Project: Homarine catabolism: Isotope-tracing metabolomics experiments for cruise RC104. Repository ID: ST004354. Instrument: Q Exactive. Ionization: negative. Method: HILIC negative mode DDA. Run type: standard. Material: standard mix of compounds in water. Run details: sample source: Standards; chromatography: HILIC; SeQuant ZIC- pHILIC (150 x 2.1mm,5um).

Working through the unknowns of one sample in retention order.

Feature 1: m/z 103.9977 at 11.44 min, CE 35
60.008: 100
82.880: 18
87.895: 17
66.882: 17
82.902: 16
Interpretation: Reads as inorganic or metal-containing ion.

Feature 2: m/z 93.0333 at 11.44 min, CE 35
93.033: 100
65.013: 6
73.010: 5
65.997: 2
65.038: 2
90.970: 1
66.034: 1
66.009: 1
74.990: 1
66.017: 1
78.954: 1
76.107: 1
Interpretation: Losses from the precursor: CO to 65.038. Low-mass fragments fit 65.038 C5H5-.

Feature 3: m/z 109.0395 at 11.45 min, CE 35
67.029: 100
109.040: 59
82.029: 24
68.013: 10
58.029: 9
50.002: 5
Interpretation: Losses from the precursor: HCN to 82.029, C2H2O to 67.029. Low-mass fragments fit 82.029 C4H4NO-, 68.013 C3H2NO-, 67.029 C3H3N2-.
